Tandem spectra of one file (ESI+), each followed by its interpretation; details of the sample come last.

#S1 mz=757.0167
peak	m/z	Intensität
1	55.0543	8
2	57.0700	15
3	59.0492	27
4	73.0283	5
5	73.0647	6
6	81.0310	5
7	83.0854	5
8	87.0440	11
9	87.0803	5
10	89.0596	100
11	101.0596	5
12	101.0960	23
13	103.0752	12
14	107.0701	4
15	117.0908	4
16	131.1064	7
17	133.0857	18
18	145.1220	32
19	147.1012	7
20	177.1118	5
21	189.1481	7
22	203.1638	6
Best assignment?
Fragments with one fitting formula: 101.0596 C5H9O2+, 89.0596 C4H9O2+, 87.0440 C4H7O2+, 73.0283 C3H5O2+, 59.0492 C3H7O+, 57.0700 C4H9+, 55.0543 C4H7+. Often a marker: 89.0596 (polyethylene glycol unit); isomers are possible. No formula scored well. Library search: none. It comes off at 1209 s.

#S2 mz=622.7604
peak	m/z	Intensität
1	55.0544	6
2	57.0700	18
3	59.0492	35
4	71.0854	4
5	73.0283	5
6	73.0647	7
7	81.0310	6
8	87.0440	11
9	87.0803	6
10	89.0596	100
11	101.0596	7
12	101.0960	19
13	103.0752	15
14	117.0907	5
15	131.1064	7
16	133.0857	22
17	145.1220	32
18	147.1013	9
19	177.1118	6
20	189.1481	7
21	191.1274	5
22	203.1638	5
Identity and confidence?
Fragments with one fitting formula: 89.0596 C4H9O2+, 87.0440 C4H7O2+, 73.0283 C3H5O2+, 59.0492 C3H7O+, 57.0700 C4H9+, 55.0544 C4H7+. Often a marker: 89.0596 (polyethylene glycol unit); isomers are possible. No formula scored well. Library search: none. It comes off at 1210 s.

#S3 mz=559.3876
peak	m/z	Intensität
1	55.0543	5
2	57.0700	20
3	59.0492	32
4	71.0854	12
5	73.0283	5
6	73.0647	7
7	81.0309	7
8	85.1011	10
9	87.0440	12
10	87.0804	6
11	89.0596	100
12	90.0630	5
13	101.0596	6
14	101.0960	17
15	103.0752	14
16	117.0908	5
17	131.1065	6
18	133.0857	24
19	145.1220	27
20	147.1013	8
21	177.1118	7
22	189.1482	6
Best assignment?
Fragments with one fitting formula: 101.0596 C5H9O2+, 89.0596 C4H9O2+, 87.0440 C4H7O2+, 85.1011 C6H13+, 71.0854 C5H11+, 59.0492 C3H7O+, 57.0700 C4H9+, 55.0543 C4H7+. Often a marker: 89.0596 (polyethylene glycol unit); isomers are possible. No formula scored well. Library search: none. It comes off at 1210 s.

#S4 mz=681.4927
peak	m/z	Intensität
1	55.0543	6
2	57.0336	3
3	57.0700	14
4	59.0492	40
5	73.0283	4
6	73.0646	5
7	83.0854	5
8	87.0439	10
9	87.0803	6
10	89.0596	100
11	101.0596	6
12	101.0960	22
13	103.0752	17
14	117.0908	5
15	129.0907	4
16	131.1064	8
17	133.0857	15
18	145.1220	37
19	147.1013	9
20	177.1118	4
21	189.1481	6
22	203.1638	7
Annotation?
Formula candidates: C39H69O9+, score 0.69. If right, neutral C39H68O9, [M+H]+. Under C39H69O9+: assigned ions: 203.1638 C11H23O3+, 189.1481 C10H21O3+, 147.1013 C7H15O3+, 145.1220 C8H17O2+, 131.1064 C7H15O2+, 117.0908 C6H13O2+, 103.0752 C5H11O2+, 101.0960 C6H13O+, 101.0596 C5H9O2+, 87.0803 C5H11O+, 87.0439 C4H7O2+, 83.0854 C6H11+, 73.0646 C4H9O+, 59.0492 C3H7O+, 57.0700 C4H9+, 55.0543 C4H7+. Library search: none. It comes off at 1210 s.

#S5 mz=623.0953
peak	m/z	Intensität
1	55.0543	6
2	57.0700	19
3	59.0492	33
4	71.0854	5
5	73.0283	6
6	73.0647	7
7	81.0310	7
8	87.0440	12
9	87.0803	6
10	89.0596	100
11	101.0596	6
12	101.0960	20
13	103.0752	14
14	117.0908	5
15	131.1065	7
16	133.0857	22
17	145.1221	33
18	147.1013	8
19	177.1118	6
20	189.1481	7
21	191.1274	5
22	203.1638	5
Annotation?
Fragments with one fitting formula: 101.0596 C5H9O2+, 89.0596 C4H9O2+, 87.0440 C4H7O2+, 73.0283 C3H5O2+, 71.0854 C5H11+, 59.0492 C3H7O+, 57.0700 C4H9+, 55.0543 C4H7+. Often a marker: 89.0596 (polyethylene glycol unit); isomers are possible. Formula candidates: C19H27O23+, score 0.11. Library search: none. It comes off at 1211 s.

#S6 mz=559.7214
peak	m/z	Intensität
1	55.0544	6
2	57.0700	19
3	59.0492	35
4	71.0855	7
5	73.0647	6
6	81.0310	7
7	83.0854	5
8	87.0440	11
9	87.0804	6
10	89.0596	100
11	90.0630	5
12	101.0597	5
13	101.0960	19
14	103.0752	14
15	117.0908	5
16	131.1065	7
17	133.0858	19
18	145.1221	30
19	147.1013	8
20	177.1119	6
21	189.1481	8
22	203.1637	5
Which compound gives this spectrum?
Fragments with one fitting formula: 101.0960 C6H13O+, 101.0597 C5H9O2+, 89.0596 C4H9O2+, 87.0804 C5H11O+, 87.0440 C4H7O2+, 83.0854 C6H11+, 71.0855 C5H11+, 59.0492 C3H7O+, 57.0700 C4H9+, 55.0544 C4H7+. Often a marker: 89.0596 (polyethylene glycol unit); isomers are possible. No formula scored well. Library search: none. It comes off at 1211 s.

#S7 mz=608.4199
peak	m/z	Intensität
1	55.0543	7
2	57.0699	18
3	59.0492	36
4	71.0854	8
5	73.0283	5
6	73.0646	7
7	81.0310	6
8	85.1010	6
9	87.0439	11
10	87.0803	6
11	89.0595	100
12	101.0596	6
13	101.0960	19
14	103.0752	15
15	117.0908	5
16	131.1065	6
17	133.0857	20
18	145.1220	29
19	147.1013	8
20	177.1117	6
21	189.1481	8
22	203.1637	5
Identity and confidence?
Fragments with one fitting formula: 89.0595 C4H9O2+, 87.0439 C4H7O2+, 85.1010 C6H13+, 73.0283 C3H5O2+, 71.0854 C5H11+, 59.0492 C3H7O+, 57.0699 C4H9+, 55.0543 C4H7+. Often a marker: 89.0595 (polyethylene glycol unit); isomers are possible. No formula scored well. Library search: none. It comes off at 1211 s.

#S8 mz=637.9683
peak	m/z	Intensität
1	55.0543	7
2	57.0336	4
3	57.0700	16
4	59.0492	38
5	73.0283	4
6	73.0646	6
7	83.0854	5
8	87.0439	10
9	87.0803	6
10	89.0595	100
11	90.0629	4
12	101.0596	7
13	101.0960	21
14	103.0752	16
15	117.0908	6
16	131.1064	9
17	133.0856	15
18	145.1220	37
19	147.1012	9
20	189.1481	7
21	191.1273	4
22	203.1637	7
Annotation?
Fragments with one fitting formula: 89.0595 C4H9O2+, 87.0439 C4H7O2+, 59.0492 C3H7O+, 57.0700 C4H9+, 55.0543 C4H7+. Often a marker: 89.0595 (polyethylene glycol unit); isomers are possible. No formula scored well. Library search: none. It comes off at 1212 s.

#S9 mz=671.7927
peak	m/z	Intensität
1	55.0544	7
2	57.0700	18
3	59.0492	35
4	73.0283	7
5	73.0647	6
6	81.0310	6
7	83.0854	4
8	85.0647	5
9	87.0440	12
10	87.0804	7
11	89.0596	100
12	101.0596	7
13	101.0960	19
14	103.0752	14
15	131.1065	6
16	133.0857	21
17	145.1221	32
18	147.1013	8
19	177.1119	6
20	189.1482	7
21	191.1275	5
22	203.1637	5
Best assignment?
Fragments with one fitting formula: 89.0596 C4H9O2+, 87.0440 C4H7O2+, 73.0283 C3H5O2+, 59.0492 C3H7O+, 57.0700 C4H9+, 55.0544 C4H7+. Often a marker: 89.0596 (polyethylene glycol unit); isomers are possible. No formula scored well. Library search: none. It comes off at 1212 s.

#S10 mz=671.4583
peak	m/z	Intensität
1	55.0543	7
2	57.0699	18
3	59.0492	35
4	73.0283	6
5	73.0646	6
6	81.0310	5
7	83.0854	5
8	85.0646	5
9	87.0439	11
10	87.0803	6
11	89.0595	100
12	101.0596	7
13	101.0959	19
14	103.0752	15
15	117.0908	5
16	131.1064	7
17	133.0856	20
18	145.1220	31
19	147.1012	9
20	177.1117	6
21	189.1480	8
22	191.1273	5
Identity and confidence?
Fragments with one fitting formula: 89.0595 C4H9O2+, 87.0439 C4H7O2+, 83.0854 C6H11+, 73.0283 C3H5O2+, 59.0492 C3H7O+, 57.0699 C4H9+, 55.0543 C4H7+. Often a marker: 89.0595 (polyethylene glycol unit); isomers are possible. Formula candidates: C34H63N4O9+, score 0.14; C32H68N2O10P+, score 0.08. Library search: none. It comes off at 1212 s.

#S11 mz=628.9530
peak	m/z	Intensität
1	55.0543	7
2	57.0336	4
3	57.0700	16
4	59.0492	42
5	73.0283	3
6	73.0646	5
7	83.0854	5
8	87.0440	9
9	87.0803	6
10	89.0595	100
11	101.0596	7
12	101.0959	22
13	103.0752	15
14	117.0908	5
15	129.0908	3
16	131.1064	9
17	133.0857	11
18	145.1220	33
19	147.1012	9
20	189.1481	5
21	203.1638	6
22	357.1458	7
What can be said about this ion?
Fragments with one fitting formula: 89.0595 C4H9O2+, 87.0440 C4H7O2+, 59.0492 C3H7O+, 57.0700 C4H9+, 55.0543 C4H7+. Often a marker: 89.0595 (polyethylene glycol unit); isomers are possible. No formula scored well. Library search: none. It comes off at 1212 s.

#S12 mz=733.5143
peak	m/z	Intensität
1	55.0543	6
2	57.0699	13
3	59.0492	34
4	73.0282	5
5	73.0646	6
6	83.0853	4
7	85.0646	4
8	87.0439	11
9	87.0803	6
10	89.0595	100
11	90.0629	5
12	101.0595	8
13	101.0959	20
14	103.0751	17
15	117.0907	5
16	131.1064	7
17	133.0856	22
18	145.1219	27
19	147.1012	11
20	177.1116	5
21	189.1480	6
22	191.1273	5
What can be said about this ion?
Fragments with one fitting formula: 89.0595 C4H9O2+, 87.0439 C4H7O2+, 73.0282 C3H5O2+, 59.0492 C3H7O+, 57.0699 C4H9+, 55.0543 C4H7+. Often a marker: 89.0595 (polyethylene glycol unit); isomers are possible. No formula scored well. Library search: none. It comes off at 1213 s.

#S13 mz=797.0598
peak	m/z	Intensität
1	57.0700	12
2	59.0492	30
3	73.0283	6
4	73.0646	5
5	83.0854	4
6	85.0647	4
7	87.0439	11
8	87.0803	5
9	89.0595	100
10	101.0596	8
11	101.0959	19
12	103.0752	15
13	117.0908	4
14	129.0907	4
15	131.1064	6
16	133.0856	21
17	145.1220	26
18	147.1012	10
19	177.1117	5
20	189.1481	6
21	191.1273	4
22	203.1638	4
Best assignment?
Fragments with one fitting formula: 89.0595 C4H9O2+, 87.0439 C4H7O2+, 73.0283 C3H5O2+, 59.0492 C3H7O+, 57.0700 C4H9+. Often a marker: 89.0595 (polyethylene glycol unit); isomers are possible. No formula scored well. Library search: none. It comes off at 1214 s.

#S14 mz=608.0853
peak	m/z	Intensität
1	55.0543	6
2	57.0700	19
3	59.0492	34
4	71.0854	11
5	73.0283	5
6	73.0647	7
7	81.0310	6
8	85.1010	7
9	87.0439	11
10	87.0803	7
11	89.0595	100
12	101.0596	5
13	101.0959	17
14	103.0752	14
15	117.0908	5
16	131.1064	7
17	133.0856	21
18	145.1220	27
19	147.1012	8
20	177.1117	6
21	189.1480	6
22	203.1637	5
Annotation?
Fragments with one fitting formula: 89.0595 C4H9O2+, 87.0439 C4H7O2+, 85.1010 C6H13+, 71.0854 C5H11+, 59.0492 C3H7O+, 57.0700 C4H9+, 55.0543 C4H7+. Often a marker: 89.0595 (polyethylene glycol unit); isomers are possible. Formula candidates: C18H27NO20P+, score 0.12; C25H22NO17+, score 0.08. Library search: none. It comes off at 1214 s.

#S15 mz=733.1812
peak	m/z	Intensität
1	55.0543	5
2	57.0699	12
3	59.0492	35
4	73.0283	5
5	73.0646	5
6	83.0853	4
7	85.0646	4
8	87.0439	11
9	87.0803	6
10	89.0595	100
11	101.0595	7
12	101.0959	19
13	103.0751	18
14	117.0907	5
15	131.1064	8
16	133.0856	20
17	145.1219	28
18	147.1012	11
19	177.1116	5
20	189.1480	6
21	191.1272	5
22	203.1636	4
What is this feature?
Formula candidates: C30H37O21+, score 0.79. If right, neutral C30H36O21, [M+H]+. Under C30H37O21+: assigned ions: 203.1636 C11H23O3+, 191.1272 C9H19O4+, 189.1480 C10H21O3+, 177.1116 C8H17O4+, 147.1012 C7H15O3+, 145.1219 C8H17O2+, 133.0856 C6H13O3+, 131.1064 C7H15O2+, 117.0907 C6H13O2+, 103.0751 C5H11O2+, 101.0959 C6H13O+, 101.0595 C5H9O2+, 89.0595 C4H9O2+, 87.0803 C5H11O+, 87.0439 C4H7O2+, 85.0646 C5H9O+, 73.0646 C4H9O+, 73.0283 C3H5O2+, 59.0492 C3H7O+, 57.0699 C4H9+, 55.0543 C4H7+. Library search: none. It comes off at 1214 s.

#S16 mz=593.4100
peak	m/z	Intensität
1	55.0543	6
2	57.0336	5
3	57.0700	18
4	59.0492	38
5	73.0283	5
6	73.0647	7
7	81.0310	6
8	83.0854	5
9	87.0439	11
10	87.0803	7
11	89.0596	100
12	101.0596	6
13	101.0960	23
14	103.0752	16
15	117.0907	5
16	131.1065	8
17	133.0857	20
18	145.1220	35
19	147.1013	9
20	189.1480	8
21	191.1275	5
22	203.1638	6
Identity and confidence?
Fragments with one fitting formula: 89.0596 C4H9O2+, 87.0439 C4H7O2+, 83.0854 C6H11+, 73.0283 C3H5O2+, 59.0492 C3H7O+, 57.0700 C4H9+, 55.0543 C4H7+. Often a marker: 89.0596 (polyethylene glycol unit); isomers are possible. Formula candidates: C28H57N4O9+, score 0.15. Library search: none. It comes off at 1215 s.

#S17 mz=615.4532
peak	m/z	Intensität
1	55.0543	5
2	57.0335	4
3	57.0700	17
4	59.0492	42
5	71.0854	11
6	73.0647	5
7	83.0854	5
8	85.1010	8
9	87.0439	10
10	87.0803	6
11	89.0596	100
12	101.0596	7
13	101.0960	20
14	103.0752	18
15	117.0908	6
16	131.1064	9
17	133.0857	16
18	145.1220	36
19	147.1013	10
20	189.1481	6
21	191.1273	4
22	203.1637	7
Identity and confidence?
Fragments with one fitting formula: 89.0596 C4H9O2+, 87.0439 C4H7O2+, 85.1010 C6H13+, 71.0854 C5H11+, 59.0492 C3H7O+, 57.0700 C4H9+, 55.0543 C4H7+. Often a marker: 89.0596 (polyethylene glycol unit); isomers are possible. No formula scored well. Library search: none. It comes off at 1215 s.

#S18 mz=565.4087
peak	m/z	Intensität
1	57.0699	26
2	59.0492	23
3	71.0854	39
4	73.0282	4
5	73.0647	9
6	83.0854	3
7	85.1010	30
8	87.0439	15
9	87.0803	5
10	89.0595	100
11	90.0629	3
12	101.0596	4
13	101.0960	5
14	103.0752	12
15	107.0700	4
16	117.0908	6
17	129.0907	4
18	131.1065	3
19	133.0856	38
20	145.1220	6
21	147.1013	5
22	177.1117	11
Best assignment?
Formula candidates: C33H57O7+, score 0.75. If right, neutral C33H56O7, [M+H]+. Under C33H57O7+: peaks explained: 147.1013 C7H15O3+, 145.1220 C8H17O2+, 117.0908 C6H13O2+, 103.0752 C5H11O2+, 101.0960 C6H13O+, 101.0596 C5H9O2+, 87.0803 C5H11O+, 87.0439 C4H7O2+, 85.1010 C6H13+, 73.0647 C4H9O+, 71.0854 C5H11+, 59.0492 C3H7O+, 57.0699 C4H9+. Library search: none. It comes off at 1216 s.

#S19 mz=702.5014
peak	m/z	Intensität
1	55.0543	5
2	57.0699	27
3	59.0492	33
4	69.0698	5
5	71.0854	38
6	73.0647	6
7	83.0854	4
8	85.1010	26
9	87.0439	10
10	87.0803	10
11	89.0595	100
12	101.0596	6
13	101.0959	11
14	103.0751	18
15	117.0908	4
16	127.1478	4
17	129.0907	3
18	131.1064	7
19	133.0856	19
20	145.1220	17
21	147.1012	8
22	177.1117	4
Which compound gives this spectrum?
Fragments with one fitting formula: 89.0595 C4H9O2+, 87.0439 C4H7O2+, 85.1010 C6H13+, 71.0854 C5H11+, 69.0698 C5H9+, 59.0492 C3H7O+, 57.0699 C4H9+. Often a marker: 89.0595 (polyethylene glycol unit); isomers are possible. No formula scored well. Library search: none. It comes off at 1216 s.

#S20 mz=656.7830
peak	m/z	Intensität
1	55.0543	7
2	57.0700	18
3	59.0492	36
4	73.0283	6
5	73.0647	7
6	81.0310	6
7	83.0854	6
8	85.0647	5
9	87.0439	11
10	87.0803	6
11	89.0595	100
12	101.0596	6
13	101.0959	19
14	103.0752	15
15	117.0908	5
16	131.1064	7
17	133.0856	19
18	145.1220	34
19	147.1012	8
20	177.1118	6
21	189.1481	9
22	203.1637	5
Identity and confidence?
Fragments with one fitting formula: 89.0595 C4H9O2+, 87.0439 C4H7O2+, 83.0854 C6H11+, 73.0283 C3H5O2+, 59.0492 C3H7O+, 57.0700 C4H9+, 55.0543 C4H7+. Often a marker: 89.0595 (polyethylene glycol unit); isomers are possible. No formula scored well. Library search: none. It comes off at 1216 s.

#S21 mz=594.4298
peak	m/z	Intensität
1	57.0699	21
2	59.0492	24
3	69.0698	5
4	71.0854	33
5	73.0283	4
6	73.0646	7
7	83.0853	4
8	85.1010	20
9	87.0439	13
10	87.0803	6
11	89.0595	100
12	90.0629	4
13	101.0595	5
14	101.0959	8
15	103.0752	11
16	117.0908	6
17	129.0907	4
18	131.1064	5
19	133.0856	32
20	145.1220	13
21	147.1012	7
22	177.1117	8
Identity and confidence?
Fragments with one fitting formula: 89.0595 C4H9O2+, 87.0439 C4H7O2+, 85.1010 C6H13+, 71.0854 C5H11+, 59.0492 C3H7O+, 57.0699 C4H9+. Often a marker: 89.0595 (polyethylene glycol unit); isomers are possible. No formula scored well. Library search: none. It comes off at 1216 s.

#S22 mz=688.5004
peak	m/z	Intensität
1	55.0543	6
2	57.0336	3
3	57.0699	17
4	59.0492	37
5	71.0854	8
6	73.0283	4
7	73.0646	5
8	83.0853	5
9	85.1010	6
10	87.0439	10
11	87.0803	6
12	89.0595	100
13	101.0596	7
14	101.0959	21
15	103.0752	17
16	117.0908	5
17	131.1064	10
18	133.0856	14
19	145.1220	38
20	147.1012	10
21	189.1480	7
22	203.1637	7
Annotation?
Fragments with one fitting formula: 89.0595 C4H9O2+, 87.0439 C4H7O2+, 85.1010 C6H13+, 83.0853 C6H11+, 71.0854 C5H11+, 59.0492 C3H7O+, 57.0699 C4H9+, 55.0543 C4H7+. Often a marker: 89.0595 (polyethylene glycol unit); isomers are possible. Formula candidates: C37H70NO10+, score 0.28. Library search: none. It comes off at 1216 s.

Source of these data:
Mass spectrometer: Q Exactive HF
Preparation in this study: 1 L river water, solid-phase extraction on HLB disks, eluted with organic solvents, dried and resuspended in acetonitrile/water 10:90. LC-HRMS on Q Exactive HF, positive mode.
Setting: river, Luxembourg monitoring
Extract: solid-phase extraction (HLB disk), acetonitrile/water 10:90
Material: river surface water
Method: LC-HRMS Q Exactive HF, positive mode
Title: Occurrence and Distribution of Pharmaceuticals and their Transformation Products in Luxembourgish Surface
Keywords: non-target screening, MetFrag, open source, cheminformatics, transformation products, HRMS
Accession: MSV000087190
